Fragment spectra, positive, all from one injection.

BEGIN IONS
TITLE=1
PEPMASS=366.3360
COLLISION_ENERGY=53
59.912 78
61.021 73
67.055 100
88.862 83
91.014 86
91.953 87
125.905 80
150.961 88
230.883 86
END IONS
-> Best ion formula, uncertain: C23H44NO2+. Much of the strong signal is not assigned to this ion. Retention time: 0.7 min.

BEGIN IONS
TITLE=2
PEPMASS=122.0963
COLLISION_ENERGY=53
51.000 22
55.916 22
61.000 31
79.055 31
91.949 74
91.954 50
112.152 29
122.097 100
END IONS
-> Best ion formula, uncertain: C8H12N+. Much of the strong signal is not assigned to this ion. Retention time: 0.7 min.

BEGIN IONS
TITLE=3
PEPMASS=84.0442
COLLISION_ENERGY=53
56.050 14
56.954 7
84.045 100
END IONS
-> Likely formula C4H5NO ([M+H]+, ion C4H6NO+). Confidence 0.88. The spectrum may be mixed. Retention time: 0.6 min.
Peaks:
  56.050: C3H6N+ loss of CO
  84.045: precursor

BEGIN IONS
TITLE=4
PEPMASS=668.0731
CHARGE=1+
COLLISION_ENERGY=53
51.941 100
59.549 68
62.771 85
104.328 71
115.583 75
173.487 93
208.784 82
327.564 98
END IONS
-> Reads as inorganic or metal-containing ion. This scan alone may not settle the call. Confidence 0.78. Retention time: 0.7 min.

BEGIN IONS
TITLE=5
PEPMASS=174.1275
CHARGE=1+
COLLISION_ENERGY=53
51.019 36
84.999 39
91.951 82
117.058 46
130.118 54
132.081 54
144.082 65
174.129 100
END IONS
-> Ion formula C12H16N+; adduct and structure open. Retention time: 0.7 min.

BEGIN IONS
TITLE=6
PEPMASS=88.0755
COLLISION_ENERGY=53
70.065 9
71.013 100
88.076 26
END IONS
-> Best ion formula, uncertain: C4H10NO+. Much of the strong signal is not assigned to this ion. The spectrum may be mixed. Retention time: 0.5 min.

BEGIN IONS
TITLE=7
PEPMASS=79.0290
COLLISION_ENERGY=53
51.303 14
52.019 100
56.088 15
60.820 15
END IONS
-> Likely formula C4H2N2 ([M+H]+, ion C4H3N2+). This scan alone may not settle the call. Confidence 0.78. Retention time: 0.5 min.
Peaks:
  52.019: C3H2N+ loss of HCN

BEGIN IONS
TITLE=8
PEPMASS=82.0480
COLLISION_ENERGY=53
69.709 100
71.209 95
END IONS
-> Ion formula C4H5N2+; adduct and structure open. What was isolated is the M+1 isotope of that ion. Retention time: 0.5 min.

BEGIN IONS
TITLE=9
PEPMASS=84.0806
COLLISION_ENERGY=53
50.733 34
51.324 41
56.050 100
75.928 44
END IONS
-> Ion formula C5H10N+; adduct and structure open. This scan alone may not settle the call. The spectrum may be mixed. Retention time: 0.5 min.

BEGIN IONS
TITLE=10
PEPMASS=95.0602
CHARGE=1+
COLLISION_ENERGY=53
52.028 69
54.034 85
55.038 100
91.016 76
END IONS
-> Best ion formula, uncertain: C5H7N2+. Much of the strong signal is not assigned to this ion. Retention time: 0.5 min.

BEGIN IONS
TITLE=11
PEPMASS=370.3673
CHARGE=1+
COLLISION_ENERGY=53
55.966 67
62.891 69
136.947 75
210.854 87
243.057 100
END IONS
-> Best ion formula, uncertain: C23H48NO2+. This scan alone may not settle the call. Much of the strong signal is not assigned to this ion. Retention time: 0.7 min.

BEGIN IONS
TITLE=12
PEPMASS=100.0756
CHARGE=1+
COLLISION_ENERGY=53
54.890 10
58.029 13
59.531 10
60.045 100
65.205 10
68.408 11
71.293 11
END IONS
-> Ion formula C5H10NO+; adduct and structure open. Confidence 0.99. Retention time: 0.6 min.
Peaks:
  58.029: C2H4NO+ loss of C3H6
  60.045: C2H6NO+ loss of C3H4

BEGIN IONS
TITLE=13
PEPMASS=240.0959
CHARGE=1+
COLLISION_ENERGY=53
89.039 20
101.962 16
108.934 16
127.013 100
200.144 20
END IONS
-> Ion formula C13H17ClNO+; adduct and structure open. What was isolated is the M+2 isotope of that ion. Retention time: 0.6 min.

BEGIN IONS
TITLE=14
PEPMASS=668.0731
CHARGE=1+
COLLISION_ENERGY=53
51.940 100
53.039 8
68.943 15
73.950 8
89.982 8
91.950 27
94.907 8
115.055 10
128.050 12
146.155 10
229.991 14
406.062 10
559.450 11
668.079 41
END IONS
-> Reads as inorganic or metal-containing ion. Confidence 0.80. Retention time: 0.7 min.

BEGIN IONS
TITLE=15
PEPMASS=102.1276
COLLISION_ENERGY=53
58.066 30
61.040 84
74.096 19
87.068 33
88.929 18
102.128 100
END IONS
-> Likely formula C6H15N ([M+H]+, ion C6H16N+). The spectrum may be mixed. Retention time: 0.7 min.

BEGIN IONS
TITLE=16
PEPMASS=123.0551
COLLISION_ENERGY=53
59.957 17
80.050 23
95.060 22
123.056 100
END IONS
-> Likely formula C6H6N2O ([M+H]+, ion C6H7N2O+). Confidence 0.77. The spectrum may be mixed. Retention time: 0.6 min.
Structure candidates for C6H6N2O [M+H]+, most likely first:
  Nicotinamide, NC(=O)c1cccnc1 (30%)
  Isonicotinamide, NC(=O)c1ccncc1 (10%)
  not listed (60%)
Peaks:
  80.050: C5H6N+ loss of HNCO
  95.060: C5H7N2+ loss of CO
  123.056: precursor

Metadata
Organism or sample type: Rattus norvegicus
Mass spectrometer: Thermo Q Exactive Orbitrap
Health: control (group housed)
Treatment: fluoxetine
Dose: 15 mg/kg/day
Material: serum
Time: 3 weeks treatment
This injection: group: Control
Title: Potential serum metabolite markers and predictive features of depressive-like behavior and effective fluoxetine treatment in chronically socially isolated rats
